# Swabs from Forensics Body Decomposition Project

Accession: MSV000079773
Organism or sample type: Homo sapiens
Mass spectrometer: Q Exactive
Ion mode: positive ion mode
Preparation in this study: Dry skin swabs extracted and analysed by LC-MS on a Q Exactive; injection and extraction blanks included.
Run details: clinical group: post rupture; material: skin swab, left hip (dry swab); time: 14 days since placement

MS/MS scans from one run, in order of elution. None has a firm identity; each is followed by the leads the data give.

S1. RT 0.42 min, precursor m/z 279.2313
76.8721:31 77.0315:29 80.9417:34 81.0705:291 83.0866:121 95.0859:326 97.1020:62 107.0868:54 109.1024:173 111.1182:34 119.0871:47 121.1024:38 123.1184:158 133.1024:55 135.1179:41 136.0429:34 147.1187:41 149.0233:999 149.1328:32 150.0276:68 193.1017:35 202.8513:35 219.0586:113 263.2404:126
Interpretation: The ion is C18H31O2+. This scan alone may not settle the call.

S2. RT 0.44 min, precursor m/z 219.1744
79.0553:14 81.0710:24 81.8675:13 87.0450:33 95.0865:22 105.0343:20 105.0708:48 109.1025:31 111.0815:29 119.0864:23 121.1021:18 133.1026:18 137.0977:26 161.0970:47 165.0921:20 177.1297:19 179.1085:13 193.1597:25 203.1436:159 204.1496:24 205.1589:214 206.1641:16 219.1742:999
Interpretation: Best ion formula, uncertain: C15H23O+. Confidence 0.88.
Ranked candidates for C15H24O2 [M+H-H2O]+: 3,5-Di-tert-butyl-4-hydroxybenzyl alcohol, CC(C)(C)c1cc(CO)cc(C(C)(C)C)c1O, p=0.49; 2,6-di-tert-butyl-4-methoxyphenol, COc1cc(C(C)(C)C)c(O)c(C(C)(C)C)c1, p=0.07; 2,5-Di-tert-butyl-4-methoxyphenol, COc1cc(C(C)(C)C)c(O)cc1C(C)(C)C, p=0.03; other, p=0.41

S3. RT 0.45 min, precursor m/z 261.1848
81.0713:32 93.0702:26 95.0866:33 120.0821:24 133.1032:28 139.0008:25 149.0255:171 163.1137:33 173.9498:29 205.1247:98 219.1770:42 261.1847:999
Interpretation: Low-mass fragments fit 95.0866 C7H11+, 93.0702 C7H9+. No confident formula. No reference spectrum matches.

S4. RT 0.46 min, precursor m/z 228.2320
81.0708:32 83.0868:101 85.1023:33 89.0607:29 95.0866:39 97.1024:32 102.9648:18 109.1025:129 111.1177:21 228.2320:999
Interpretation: Main product ions: 95.0866 C7H11+, 85.1023 C6H13+. Best ion formula, uncertain: C14H30NO+.

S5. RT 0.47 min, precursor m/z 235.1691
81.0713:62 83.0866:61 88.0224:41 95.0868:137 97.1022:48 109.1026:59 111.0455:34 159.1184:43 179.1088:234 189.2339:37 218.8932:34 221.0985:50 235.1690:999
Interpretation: Best ion formula, uncertain: C15H23O2+.

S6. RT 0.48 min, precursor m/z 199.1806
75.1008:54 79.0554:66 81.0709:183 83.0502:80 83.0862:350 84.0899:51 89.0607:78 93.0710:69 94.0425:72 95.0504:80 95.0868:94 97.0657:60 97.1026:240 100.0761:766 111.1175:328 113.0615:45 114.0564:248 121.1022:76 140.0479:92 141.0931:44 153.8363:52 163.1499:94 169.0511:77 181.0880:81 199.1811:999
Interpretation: Best ion formula, uncertain: C11H23N2O+. This spectrum alone may not be enough to confirm it. Confidence 0.82.
Ranked candidates for C11H22N2O [M+H]+: 3-cyclohexyl-1,1-diethylurea, CCN(CC)C(=O)NC1CCCCC1, p=0.18; other, p=0.82

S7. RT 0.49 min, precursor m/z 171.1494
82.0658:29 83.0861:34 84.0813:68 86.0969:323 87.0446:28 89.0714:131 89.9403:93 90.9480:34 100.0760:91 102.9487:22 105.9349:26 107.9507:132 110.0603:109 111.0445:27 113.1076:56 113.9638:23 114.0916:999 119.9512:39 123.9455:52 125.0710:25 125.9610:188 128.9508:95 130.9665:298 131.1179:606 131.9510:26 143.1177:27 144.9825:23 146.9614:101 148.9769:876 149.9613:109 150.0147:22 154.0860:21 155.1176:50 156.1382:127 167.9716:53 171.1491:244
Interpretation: Fragment formulas: 131.1179 C6H15N2O+, 114.0916 C6H12NO+. C9H19N2O+; most likely C9H18N2O as [M+H]+. No structure assigned. Confidence 0.80.

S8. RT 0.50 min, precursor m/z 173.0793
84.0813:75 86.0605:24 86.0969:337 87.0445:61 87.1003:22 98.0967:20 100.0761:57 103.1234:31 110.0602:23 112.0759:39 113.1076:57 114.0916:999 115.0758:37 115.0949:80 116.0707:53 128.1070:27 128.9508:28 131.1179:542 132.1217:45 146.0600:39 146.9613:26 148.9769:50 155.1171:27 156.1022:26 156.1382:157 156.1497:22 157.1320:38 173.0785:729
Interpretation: Low-mass fragments fit 116.0707 C5H10NO2+, 100.0761 C5H10NO+. No confident formula. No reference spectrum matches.

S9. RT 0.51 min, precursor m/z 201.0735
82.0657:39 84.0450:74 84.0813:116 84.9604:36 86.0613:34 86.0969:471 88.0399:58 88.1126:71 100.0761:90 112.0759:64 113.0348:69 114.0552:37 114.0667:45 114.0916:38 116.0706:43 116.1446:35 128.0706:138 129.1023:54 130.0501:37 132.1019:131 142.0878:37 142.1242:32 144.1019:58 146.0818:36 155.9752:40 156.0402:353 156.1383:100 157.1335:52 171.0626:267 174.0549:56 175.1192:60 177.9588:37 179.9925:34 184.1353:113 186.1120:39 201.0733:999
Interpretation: Mass differences fit CH2O to 171.0626. Low-mass fragments fit 130.0501 C5H8NO3+, 84.0450 C4H6NO+, 82.0657 C5H8N+. No confident formula. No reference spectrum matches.

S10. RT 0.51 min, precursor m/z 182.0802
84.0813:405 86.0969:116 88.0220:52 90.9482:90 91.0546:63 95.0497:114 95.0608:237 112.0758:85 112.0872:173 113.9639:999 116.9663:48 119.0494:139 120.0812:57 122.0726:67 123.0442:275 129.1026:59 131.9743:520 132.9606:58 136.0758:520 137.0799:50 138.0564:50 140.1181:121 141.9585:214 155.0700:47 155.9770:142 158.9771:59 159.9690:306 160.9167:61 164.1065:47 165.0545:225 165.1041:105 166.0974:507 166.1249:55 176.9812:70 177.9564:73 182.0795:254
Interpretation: Mass differences fit NH3 to 165.0545, CH2O2 to 136.0758. The ion is C9H12NO3+. This scan alone may not settle the call. Some main peaks are unassigned, so the spectrum may be mixed.

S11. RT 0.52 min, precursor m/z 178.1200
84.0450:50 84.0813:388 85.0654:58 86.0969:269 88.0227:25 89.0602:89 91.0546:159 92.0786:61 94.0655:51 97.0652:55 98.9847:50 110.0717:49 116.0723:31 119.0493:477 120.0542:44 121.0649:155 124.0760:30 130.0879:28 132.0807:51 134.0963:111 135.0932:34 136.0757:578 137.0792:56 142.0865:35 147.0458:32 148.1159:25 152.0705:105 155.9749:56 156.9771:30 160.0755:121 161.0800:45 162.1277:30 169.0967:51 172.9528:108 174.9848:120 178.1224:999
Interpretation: C11H16NO+; most likely C11H15NO as [M+H]+. No structure assigned. Confidence 0.86.

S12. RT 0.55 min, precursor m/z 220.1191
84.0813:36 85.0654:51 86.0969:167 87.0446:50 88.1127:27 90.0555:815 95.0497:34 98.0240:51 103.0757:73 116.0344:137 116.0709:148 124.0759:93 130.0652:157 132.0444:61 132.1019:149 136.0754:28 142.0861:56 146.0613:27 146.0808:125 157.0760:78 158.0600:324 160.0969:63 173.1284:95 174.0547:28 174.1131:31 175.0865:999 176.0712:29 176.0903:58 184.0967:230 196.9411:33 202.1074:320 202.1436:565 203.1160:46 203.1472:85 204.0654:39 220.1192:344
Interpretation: C9H17NO5, seen as [M+H]+; assigned to pantothenic acid, CC(C)(CO)C(O)C(=O)NCCC(=O)O. Confidence 0.90.
Ranked candidates for C9H17NO5 [M+H]+: pantothenic acid, CC(C)(CO)C(O)C(=O)NCCC(=O)O, p=0.90; other, p=0.10

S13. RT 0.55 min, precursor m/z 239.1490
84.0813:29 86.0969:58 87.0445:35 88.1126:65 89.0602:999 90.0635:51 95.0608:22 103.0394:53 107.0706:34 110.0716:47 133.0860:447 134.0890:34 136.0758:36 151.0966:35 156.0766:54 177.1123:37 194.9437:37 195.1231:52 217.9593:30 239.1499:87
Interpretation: Likely pentaethylene glycol, OCCOCCOCCOCCOCCO (C10H22O6, [M+H]+). Confidence 0.86.
Ranked candidates for C10H22O6 [M+H]+: pentaethylene glycol, OCCOCCOCCOCCOCCO, p=0.86; other, p=0.14

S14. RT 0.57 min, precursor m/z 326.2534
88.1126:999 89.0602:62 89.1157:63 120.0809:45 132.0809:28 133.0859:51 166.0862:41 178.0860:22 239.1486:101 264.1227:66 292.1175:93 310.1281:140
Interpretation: Low-mass fragments fit 89.0602 C4H9O2+, 88.1126 C5H14N+. No confident formula. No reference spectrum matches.

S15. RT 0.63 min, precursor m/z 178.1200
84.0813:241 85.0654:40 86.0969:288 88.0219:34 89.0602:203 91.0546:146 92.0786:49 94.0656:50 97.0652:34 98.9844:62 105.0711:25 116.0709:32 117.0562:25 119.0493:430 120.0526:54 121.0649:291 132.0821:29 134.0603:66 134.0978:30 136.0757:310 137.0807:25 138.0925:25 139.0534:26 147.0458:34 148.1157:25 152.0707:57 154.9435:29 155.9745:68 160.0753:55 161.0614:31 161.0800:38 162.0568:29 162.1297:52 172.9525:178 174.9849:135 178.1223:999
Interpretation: C11H16NO+; most likely C11H15NO as [M+H]+. No structure assigned. Confidence 0.86.
